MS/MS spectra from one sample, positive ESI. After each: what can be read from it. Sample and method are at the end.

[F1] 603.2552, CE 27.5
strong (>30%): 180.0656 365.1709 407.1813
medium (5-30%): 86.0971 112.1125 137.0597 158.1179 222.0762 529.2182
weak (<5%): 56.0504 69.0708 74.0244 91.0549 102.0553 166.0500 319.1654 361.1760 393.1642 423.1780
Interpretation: Fragments with one fitting formula: 158.1179 C8H16NO2+, 112.1125 C7H14N+, 86.0971 C5H12N+. Formula candidates: C30H39N2O11+ (score 0.23, explains 92%). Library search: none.

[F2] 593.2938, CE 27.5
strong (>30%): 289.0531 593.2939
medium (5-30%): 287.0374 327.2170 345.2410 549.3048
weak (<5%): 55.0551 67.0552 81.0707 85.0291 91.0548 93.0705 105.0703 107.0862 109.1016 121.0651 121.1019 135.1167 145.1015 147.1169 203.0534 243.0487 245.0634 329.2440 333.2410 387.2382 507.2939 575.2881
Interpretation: Tentatively C=C1C(OC2OC(COC(=O)CC(=O)O)C(O)C(O)C2O)CC2C(C)(C)C(O)CCC2(C)C1CCC(C)=CCO or a related isomer (C29H46O11, [M+Na]+). Likely class: Prenol lipids. (p = 0.51).
Ranked candidates for C29H46O11 [M+Na]+: C=C1C(OC2OC(COC(=O)CC(=O)O)C(O)C(O)C2O)CC2C(C)(C)C(O)CCC2(C)C1CCC(C)=CCO 28%; not listed 72%
Peak assignments: 593.2939 precursor; 549.3048 C28H46NaO9+ (loss of CO2); 387.2382 C20H35O7+; 345.2410 C20H34NaO3+; 327.2170 C18H31O5+; 289.0531 C9H14NaO9+; 287.0374 C9H12NaO9+; 245.0634 C8H14NaO7+; 243.0487 C8H12NaO7+; 121.0651 C8H9O+; 93.0705 C7H9+; 91.0548 C7H7+; 81.0707 C6H9+

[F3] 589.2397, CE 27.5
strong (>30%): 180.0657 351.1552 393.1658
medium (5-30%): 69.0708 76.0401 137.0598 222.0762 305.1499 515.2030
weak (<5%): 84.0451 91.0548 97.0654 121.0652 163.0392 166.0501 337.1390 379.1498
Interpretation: Formula candidates: C29H37N2O11+ (score 0.31, explains 85%). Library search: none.

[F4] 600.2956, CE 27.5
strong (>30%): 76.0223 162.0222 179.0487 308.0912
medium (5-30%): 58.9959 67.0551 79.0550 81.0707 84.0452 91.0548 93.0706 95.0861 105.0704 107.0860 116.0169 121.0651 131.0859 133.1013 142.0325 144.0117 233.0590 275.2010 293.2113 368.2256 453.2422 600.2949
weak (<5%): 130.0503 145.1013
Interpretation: Best ion formula, uncertain: C28H46N3O9S+. Likely class: Carboxylic acids and derivatives. (p = 0.86).
Peak assignments: 600.2949 precursor; 453.2422 C23H37N2O5S+; 368.2256 C20H34NO3S+; 308.0912 C10H18N3O6S+; 293.2113 C18H29O3+; 275.2010 C18H27O2+; 162.0222 C5H8NO3S+; 145.1013 C11H13+; 144.0117 C5H6NO2S+; 142.0325 C6H8NOS+; 133.1013 C10H13+; 131.0859 C10H11+; 130.0503 C5H8NO3+; 121.0651 C8H9O+; 116.0169 C4H6NOS+; 107.0860 C8H11+; 105.0704 C8H9+; 95.0861 C7H11+; 93.0706 C7H9+; 91.0548 C7H7+; 84.0452 C4H6NO+; 81.0707 C6H9+; 79.0550 C6H7+; 76.0223 C2H6NS+; 67.0551 C5H7+; 58.9959 C2H3S+

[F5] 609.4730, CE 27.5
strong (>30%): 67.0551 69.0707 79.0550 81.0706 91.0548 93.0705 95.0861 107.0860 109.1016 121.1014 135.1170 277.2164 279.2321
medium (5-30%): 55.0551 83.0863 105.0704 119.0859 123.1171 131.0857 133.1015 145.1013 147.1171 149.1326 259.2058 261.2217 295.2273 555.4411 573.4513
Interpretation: Neutral losses: 3 H2O to 555.4411. Fragments with one fitting formula: 149.1326 C11H17+, 147.1171 C11H15+, 145.1013 C11H13+, 135.1170 C10H15+, 133.1015 C10H13+, 131.0857 C10H11+, 123.1171 C9H15+, 121.1014 C9H13+, 119.0859 C9H11+, 109.1016 C8H13+, 107.0860 C8H11+, 105.0704 C8H9+, 95.0861 C7H11+, 93.0705 C7H9+, 91.0548 C7H7+, 81.0706 C6H9+. Possible markers: 91.0548 (benzyl or tropylium). Formula: undetermined. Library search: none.

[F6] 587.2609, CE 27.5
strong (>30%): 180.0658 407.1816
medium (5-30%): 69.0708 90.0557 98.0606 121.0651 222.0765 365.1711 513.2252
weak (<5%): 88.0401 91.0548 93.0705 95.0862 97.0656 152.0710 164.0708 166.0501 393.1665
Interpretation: Fragments with one fitting formula: 121.0651 C8H9O+, 98.0606 C5H8NO+, 90.0557 C3H8NO2+. Formula candidates: C30H39N2O10+ (score 0.09, explains 91%). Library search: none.

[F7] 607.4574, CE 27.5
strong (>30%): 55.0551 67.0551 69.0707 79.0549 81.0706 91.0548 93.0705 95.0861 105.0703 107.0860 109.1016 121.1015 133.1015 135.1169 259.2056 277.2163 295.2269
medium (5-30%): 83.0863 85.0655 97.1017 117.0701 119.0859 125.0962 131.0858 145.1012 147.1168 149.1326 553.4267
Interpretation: Neutral losses: 3 H2O to 553.4267. Fragments with one fitting formula: 149.1326 C11H17+, 147.1168 C11H15+, 145.1012 C11H13+, 135.1169 C10H15+, 133.1015 C10H13+, 131.0858 C10H11+, 125.0962 C8H13O+, 121.1015 C9H13+, 119.0859 C9H11+, 117.0701 C9H9+, 109.1016 C8H13+, 107.0860 C8H11+, 105.0703 C8H9+, 97.1017 C7H13+, 95.0861 C7H11+, 93.0705 C7H9+, 91.0548 C7H7+, 85.0655 C5H9O+, 83.0863 C6H11+, 81.0706 C6H9+, 79.0549 C6H7+. Possible markers: 91.0548 (benzyl or tropylium). Formula: undetermined. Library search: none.

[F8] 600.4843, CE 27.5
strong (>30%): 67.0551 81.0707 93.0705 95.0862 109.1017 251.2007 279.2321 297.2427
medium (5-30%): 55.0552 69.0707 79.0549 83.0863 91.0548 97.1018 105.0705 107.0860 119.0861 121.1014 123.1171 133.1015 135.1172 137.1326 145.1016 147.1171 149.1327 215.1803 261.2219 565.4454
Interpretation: Likely formula C34H62O7 ([M+NH4]+, ion C34H66NO7+). (p = 0.88).
Peak assignments: 297.2427 C18H33O3+; 279.2321 C18H31O2+; 261.2219 C18H29O+; 251.2007 C16H27O2+; 215.1803 C16H23+; 149.1327 C11H17+; 147.1171 C11H15+; 145.1016 C11H13+; 137.1326 C10H17+; 135.1172 C10H15+; 133.1015 C10H13+; 123.1171 C9H15+; 121.1014 C9H13+; 119.0861 C9H11+; 109.1017 C8H13+; 107.0860 C8H11+; 105.0705 C8H9+; 97.1018 C7H13+; 95.0862 C7H11+; 93.0705 C7H9+; 91.0548 C7H7+; 83.0863 C6H11+; 81.0707 C6H9+; 79.0549 C6H7+; 69.0707 C5H9+; 67.0551 C5H7+; 55.0552 C4H7+

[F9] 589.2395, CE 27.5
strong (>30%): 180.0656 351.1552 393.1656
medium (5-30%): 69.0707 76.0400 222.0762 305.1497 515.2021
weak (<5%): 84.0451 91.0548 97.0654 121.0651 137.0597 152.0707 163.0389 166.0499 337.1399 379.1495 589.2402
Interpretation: Fragments with one fitting formula: 76.0400 C2H6NO2+. Formula candidates: C29H37N2O11+ (score 0.25, explains 93%). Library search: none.

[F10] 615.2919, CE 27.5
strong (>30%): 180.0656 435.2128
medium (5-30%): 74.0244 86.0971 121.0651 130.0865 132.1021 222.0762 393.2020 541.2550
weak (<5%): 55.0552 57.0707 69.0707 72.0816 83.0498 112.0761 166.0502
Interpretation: Fragments with one fitting formula: 132.1021 C6H14NO2+, 130.0865 C6H12NO2+, 121.0651 C8H9O+, 86.0971 C5H12N+. Possible markers: 86.0971 (leucine or isoleucine immonium). Formula candidates: C32H43N2O10+ (score 0.27, explains 81%). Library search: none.

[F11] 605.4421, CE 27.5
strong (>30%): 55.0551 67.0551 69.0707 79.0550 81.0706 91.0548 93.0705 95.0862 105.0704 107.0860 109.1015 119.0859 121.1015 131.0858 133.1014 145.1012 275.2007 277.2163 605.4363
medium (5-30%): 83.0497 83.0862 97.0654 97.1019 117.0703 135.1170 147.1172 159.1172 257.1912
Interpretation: Formula candidates: C36H61O7+ (score 0.67, explains 86%). If right, neutral C36H60O7, [M+H]+. If C36H61O7+: fragments: 277.2163 C18H29O2+, 275.2007 C18H27O2+, 257.1912 C18H25O+, 159.1172 C12H15+, 147.1172 C11H15+, 145.1012 C11H13+, 135.1170 C10H15+, 133.1014 C10H13+, 131.0858 C10H11+, 121.1015 C9H13+, 119.0859 C9H11+, 117.0703 C9H9+, 109.1015 C8H13+, 107.0860 C8H11+, 105.0704 C8H9+, 97.1019 C7H13+, 97.0654 C6H9O+, 95.0862 C7H11+, 93.0705 C7H9+, 91.0548 C7H7+, 83.0862 C6H11+, 83.0497 C5H7O+, 81.0706 C6H9+, 79.0550 C6H7+, 69.0707 C5H9+, 67.0551 C5H7+, 55.0551 C4H7+. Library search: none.

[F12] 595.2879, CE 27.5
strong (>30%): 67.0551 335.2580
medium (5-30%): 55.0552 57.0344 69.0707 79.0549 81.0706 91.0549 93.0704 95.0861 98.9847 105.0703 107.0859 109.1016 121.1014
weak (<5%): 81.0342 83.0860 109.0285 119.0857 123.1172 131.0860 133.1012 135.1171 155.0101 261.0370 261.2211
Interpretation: A weak lead: LPI 18:3, C27H47O12P, [M+H]+. (p = 0.64).
Peak assignments: 335.2580 C21H35O3+; 261.0370 C6H14O9P+; 135.1171 C10H15+; 121.1014 C9H13+; 119.0857 C9H11+; 109.1016 C8H13+; 107.0859 C8H11+; 105.0703 C8H9+; 98.9847 H4O4P+; 95.0861 C7H11+; 93.0704 C7H9+; 91.0549 C7H7+; 81.0706 C6H9+; 81.0342 C5H5O+; 79.0549 C6H7+; 69.0707 C5H9+; 67.0551 C5H7+; 57.0344 C3H5O+; 55.0552 C4H7+

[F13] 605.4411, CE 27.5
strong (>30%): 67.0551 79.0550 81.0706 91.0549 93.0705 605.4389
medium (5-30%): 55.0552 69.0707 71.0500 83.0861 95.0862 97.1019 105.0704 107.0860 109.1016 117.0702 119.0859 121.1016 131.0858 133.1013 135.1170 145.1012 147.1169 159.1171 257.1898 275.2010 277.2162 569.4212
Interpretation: Neutral losses: 2 H2O to 569.4212. Fragments with one fitting formula: 159.1171 C12H15+, 147.1169 C11H15+, 145.1012 C11H13+, 135.1170 C10H15+, 133.1013 C10H13+, 131.0858 C10H11+, 121.1016 C9H13+, 119.0859 C9H11+, 117.0702 C9H9+, 109.1016 C8H13+, 107.0860 C8H11+, 105.0704 C8H9+, 97.1019 C7H13+, 95.0862 C7H11+, 93.0705 C7H9+, 91.0549 C7H7+, 83.0861 C6H11+, 81.0706 C6H9+. Possible markers: 91.0549 (benzyl or tropylium). Formula: undetermined. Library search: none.

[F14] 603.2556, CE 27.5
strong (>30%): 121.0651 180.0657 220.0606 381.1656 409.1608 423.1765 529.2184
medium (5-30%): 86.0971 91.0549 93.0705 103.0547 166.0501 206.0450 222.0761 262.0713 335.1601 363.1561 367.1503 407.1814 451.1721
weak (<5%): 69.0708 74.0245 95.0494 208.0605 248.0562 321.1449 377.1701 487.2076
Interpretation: Fragments with one fitting formula: 121.0651 C8H9O+, 103.0547 C8H7+, 93.0705 C7H9+, 91.0549 C7H7+, 86.0971 C5H12N+. Formula candidates: C30H39N2O11+ (score 0.30, explains 100%). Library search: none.

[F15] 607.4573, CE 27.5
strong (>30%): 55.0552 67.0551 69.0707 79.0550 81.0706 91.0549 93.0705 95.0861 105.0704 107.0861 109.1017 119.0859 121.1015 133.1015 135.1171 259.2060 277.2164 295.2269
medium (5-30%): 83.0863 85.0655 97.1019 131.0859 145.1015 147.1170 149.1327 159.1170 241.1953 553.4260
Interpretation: Neutral losses: 3 H2O to 553.4260. Fragments with one fitting formula: 159.1170 C12H15+, 149.1327 C11H17+, 147.1170 C11H15+, 145.1015 C11H13+, 135.1171 C10H15+, 133.1015 C10H13+, 131.0859 C10H11+, 121.1015 C9H13+, 119.0859 C9H11+, 109.1017 C8H13+, 107.0861 C8H11+, 105.0704 C8H9+, 97.1019 C7H13+, 95.0861 C7H11+, 93.0705 C7H9+, 91.0549 C7H7+, 85.0655 C5H9O+, 83.0863 C6H11+, 81.0706 C6H9+. Possible markers: 91.0549 (benzyl or tropylium). Formula: undetermined. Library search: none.

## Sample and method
Study organism: Osmanthus fragrans
Instrument: Q Exactive
Title: Reference metabolome of Osmanthus fragrans, several tissues, redundant spectra removed
